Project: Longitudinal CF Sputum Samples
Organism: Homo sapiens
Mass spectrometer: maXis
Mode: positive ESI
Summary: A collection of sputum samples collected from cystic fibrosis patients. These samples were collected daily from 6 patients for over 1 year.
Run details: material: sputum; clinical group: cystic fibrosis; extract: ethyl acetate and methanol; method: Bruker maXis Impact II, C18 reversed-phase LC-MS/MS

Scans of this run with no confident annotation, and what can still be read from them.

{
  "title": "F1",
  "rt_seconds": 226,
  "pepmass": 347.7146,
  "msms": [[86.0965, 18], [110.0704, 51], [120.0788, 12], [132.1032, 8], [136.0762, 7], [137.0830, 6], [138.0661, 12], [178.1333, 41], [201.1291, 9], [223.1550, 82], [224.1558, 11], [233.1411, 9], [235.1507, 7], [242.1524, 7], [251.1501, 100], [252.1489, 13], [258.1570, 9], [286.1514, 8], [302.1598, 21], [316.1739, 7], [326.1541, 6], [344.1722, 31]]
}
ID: By mass alone: 110.0704 C5H8N3+, 86.0965 C5H12N+. Possible markers: 110.0704 (histidine immonium), 86.0965 (leucine or isoleucine immonium).

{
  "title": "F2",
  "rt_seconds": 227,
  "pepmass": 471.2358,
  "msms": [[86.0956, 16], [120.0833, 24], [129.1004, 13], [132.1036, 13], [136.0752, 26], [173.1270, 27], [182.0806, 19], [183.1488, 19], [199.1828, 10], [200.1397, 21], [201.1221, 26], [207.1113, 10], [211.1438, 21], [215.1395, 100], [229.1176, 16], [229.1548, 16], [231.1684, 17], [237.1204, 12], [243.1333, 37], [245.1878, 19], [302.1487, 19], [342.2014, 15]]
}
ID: By mass alone: 136.0752 C8H10NO+, 86.0956 C5H12N+. Possible markers: 136.0752 (tyrosine immonium), 86.0956 (leucine or isoleucine immonium).

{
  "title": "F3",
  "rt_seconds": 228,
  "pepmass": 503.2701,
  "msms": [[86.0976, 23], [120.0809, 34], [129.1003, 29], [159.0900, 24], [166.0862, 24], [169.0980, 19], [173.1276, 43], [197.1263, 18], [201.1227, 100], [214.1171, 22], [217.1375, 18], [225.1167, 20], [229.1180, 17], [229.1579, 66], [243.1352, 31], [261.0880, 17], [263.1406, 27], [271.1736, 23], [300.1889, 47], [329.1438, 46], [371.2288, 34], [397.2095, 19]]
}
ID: Losses from the precursor: C5H8O4 to 371.2288. By mass alone: 166.0862 C9H12NO2+, 120.0809 C8H10N+. Possible markers: 120.0809 (phenylalanine immonium).

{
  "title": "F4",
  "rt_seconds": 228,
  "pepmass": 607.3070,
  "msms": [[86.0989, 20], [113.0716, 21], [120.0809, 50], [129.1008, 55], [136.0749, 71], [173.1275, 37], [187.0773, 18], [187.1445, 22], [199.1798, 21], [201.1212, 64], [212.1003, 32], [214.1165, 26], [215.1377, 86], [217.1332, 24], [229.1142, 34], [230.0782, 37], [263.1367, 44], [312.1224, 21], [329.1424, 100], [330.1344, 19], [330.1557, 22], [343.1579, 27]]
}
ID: Ion C28H43N6O9+, likely [M+H]+ of C28H42N6O9; structure open. A better scan would help confirm this.
Annotated peaks: 120.0809 C8H10N+ | 136.0749 C8H10NO+ | 173.1275 C8H17N2O2+ | 199.1798 C11H23N2O+ | 214.1165 C7H14N6O2+• | 215.1377 C10H19N2O3+ | 217.1332 C13H17N2O+ | 229.1142 C5H17N4O6+ | 330.1344 C19H16N5O+ | 330.1557 C16H20N5O3+

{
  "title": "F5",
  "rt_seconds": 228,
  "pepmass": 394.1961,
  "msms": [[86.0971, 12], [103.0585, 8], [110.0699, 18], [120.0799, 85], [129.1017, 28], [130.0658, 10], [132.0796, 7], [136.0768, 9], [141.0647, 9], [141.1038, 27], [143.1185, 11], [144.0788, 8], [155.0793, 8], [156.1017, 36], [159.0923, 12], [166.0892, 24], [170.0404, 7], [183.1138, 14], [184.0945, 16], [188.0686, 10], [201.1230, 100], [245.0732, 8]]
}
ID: Ion C19H28N3O6+, likely [M+H]+ of C19H27N3O6; structure open. Class: Polypeptides. A better scan would help confirm this.
Annotated peaks: 110.0699 C5H8N3+ | 120.0799 C8H10N+ | 129.1017 C6H13N2O+ | 132.0796 C9H10N+ | 141.0647 C6H9N2O2+ | 156.1017 C8H14NO2+ | 201.1230 C9H17N2O3+
Structure candidates for C19H27N3O6 [M+H]+, most likely first: 7% Asp-Phe-Ile, CCC(C)C(NC(=O)C(Cc1ccccc1)NC(=O)C(N)CC(=O)O)C(=O)O | 5% Asp-Phe-Leu, CC(C)CC(NC(=O)C(Cc1ccccc1)NC(=O)C(N)CC(=O)O)C(=O)O | 88% other

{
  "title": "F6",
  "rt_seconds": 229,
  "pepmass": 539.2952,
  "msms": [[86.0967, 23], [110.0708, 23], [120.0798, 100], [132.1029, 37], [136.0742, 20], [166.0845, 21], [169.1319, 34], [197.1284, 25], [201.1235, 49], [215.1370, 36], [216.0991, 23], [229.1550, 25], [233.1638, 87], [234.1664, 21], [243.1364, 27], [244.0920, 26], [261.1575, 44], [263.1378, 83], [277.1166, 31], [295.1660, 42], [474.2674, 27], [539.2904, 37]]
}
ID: By mass alone: 120.0798 C8H10N+, 110.0708 C5H8N3+, 86.0967 C5H12N+. Possible markers: 120.0798 (phenylalanine immonium), 110.0708 (histidine immonium), 86.0967 (leucine or isoleucine immonium).

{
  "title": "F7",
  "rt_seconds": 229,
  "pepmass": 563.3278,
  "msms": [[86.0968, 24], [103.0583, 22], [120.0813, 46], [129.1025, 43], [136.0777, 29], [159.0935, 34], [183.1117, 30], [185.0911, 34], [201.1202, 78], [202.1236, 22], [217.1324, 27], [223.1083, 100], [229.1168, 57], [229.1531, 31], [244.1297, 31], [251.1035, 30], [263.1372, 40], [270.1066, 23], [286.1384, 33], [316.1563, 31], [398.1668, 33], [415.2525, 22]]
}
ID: By mass alone: 129.1025 C6H13N2O+, 86.0968 C5H12N+. Possible markers: 86.0968 (leucine or isoleucine immonium).

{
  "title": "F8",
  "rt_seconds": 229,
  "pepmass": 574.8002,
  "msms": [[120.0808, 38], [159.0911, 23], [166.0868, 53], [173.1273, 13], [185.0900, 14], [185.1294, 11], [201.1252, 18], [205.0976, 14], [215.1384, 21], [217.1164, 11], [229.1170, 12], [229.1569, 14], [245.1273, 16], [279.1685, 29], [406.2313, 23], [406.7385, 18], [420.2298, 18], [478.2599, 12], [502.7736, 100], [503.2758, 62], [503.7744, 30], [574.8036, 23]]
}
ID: By mass alone: 159.0911 C10H11N2+, 120.0808 C8H10N+. Possible markers: 159.0911 (tryptophan immonium), 120.0808 (phenylalanine immonium).

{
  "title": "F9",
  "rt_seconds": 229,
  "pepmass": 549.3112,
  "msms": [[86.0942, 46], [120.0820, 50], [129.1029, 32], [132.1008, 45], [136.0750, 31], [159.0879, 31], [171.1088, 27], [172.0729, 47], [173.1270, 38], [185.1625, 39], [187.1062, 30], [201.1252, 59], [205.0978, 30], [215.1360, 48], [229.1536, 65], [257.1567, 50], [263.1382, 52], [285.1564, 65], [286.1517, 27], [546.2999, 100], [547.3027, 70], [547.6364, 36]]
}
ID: By mass alone: 136.0750 C8H10NO+. Possible markers: 136.0750 (tyrosine immonium).

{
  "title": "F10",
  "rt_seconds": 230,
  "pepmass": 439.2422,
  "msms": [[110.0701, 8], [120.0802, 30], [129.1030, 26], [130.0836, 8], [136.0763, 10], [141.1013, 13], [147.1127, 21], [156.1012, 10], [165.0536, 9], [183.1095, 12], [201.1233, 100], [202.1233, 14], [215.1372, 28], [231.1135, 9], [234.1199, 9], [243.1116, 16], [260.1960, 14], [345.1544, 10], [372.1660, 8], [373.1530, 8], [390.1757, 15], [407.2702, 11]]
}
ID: Tentative composition C22H35N2O7+. A better scan would help confirm this.
Annotated peaks: 120.0802 C8H10N+ | 141.1013 C7H13N2O+ | 147.1127 C6H15N2O2+ | 156.1012 C8H14NO2+ | 165.0536 C9H9O3+ | 201.1233 C9H17N2O3+ | 215.1372 C10H19N2O3+ | 345.1544 C19H23NO5+•

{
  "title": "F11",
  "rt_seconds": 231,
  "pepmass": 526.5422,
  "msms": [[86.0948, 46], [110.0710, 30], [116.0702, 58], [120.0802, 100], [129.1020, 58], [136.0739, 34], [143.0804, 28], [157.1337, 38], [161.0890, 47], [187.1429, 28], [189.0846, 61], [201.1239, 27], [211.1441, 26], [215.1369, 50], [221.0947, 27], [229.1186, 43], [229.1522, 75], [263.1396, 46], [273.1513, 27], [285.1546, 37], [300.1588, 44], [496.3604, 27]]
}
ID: By mass alone: 157.1337 C8H17N2O+, 143.0804 C6H11N2O2+, 129.1020 C6H13N2O+, 120.0802 C8H10N+, 116.0702 C5H10NO2+, 110.0710 C5H8N3+. Possible markers: 120.0802 (phenylalanine immonium), 110.0710 (histidine immonium).

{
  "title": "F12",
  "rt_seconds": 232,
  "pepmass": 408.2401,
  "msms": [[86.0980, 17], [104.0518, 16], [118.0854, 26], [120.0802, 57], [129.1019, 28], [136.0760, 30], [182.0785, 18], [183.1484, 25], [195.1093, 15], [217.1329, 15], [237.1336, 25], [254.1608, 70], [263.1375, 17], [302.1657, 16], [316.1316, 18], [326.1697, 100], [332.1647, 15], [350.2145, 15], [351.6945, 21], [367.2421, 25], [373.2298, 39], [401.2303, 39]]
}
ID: By mass alone: 136.0760 C8H10NO+, 129.1019 C6H13N2O+, 120.0802 C8H10N+, 118.0854 C5H12NO2+. Possible markers: 136.0760 (tyrosine immonium), 120.0802 (phenylalanine immonium).

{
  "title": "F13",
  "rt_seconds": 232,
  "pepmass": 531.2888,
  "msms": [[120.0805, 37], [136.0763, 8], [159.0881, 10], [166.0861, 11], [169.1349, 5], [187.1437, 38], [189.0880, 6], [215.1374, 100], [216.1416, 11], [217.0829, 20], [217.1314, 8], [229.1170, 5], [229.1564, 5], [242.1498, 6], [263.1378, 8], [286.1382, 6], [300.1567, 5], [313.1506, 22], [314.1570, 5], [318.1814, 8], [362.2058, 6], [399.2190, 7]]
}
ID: By mass alone: 166.0861 C9H12NO2+, 120.0805 C8H10N+. Possible markers: 120.0805 (phenylalanine immonium).

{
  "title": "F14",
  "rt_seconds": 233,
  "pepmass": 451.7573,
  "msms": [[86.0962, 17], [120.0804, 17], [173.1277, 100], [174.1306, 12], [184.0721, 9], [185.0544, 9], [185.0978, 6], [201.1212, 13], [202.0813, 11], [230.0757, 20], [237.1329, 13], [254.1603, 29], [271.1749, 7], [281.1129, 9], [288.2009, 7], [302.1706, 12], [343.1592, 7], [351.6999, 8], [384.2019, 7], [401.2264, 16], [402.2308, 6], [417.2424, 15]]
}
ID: By mass alone: 120.0804 C8H10N+, 86.0962 C5H12N+. Possible markers: 120.0804 (phenylalanine immonium).

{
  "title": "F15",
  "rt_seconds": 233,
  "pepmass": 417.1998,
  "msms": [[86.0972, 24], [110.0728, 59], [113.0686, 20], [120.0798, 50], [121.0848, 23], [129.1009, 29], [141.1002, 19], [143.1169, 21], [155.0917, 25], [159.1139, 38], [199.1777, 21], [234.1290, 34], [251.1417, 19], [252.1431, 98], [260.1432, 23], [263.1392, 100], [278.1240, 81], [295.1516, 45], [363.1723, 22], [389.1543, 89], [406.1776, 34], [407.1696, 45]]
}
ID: By mass alone: 155.0917 C6H11N4O+, 120.0798 C8H10N+. Possible markers: 120.0798 (phenylalanine immonium).

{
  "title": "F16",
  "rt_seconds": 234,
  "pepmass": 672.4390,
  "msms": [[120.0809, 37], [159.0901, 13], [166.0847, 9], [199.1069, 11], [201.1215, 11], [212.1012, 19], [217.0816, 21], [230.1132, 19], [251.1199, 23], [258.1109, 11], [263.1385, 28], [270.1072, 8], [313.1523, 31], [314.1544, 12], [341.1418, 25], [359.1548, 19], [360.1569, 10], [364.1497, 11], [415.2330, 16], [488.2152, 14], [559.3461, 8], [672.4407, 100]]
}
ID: By mass alone: 120.0809 C8H10N+. Possible markers: 120.0809 (phenylalanine immonium).

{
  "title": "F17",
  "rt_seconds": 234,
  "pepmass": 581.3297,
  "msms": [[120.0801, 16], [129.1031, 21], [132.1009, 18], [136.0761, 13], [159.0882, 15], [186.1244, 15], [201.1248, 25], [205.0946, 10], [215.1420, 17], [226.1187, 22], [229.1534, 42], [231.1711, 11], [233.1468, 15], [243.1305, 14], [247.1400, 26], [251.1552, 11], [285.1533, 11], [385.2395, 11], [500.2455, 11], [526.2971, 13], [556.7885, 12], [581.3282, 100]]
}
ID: By mass alone: 120.0801 C8H10N+. Possible markers: 120.0801 (phenylalanine immonium).

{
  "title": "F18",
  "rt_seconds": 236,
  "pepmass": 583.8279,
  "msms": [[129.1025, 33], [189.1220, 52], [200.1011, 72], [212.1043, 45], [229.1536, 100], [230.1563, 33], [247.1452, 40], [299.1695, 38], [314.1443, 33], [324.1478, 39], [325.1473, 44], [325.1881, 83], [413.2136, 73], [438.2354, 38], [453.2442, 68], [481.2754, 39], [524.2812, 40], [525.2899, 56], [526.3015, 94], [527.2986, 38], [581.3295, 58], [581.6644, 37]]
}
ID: By mass alone: 129.1025 C6H13N2O+.

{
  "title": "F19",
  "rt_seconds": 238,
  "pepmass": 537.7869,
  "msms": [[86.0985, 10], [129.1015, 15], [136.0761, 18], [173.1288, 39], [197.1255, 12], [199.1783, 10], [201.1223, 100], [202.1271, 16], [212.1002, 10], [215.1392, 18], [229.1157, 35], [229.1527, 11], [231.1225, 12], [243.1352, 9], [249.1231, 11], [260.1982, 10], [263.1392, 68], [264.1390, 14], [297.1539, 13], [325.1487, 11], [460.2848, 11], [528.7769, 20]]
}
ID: Unknown.

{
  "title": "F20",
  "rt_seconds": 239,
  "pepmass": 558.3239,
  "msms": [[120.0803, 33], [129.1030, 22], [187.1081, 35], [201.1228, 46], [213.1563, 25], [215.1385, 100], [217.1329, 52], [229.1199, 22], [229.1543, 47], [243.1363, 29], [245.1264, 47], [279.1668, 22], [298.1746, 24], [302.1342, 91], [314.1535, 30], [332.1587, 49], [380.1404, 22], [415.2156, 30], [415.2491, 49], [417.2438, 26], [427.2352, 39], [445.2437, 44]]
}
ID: By mass alone: 120.0803 C8H10N+. Possible markers: 120.0803 (phenylalanine immonium).

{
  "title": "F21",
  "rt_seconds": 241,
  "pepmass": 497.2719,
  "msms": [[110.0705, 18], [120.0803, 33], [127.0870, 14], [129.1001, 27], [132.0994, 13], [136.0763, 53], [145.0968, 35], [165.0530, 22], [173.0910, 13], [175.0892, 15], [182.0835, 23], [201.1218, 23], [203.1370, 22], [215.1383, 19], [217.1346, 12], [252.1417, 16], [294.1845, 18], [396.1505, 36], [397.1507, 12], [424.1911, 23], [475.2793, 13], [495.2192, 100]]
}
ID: By mass alone: 173.0910 C7H13N2O3+, 145.0968 C6H13N2O2+, 120.0803 C8H10N+, 110.0705 C5H8N3+. Possible markers: 120.0803 (phenylalanine immonium), 110.0705 (histidine immonium).

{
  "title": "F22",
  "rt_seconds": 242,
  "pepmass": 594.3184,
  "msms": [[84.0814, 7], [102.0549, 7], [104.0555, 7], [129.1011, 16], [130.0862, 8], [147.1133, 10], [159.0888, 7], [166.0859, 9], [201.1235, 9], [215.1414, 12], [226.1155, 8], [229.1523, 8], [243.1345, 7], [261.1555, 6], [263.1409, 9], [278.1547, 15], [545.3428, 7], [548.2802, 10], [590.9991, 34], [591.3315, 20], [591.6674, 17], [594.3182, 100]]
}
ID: By mass alone: 130.0862 C6H12NO2+, 102.0549 C4H8NO2+.
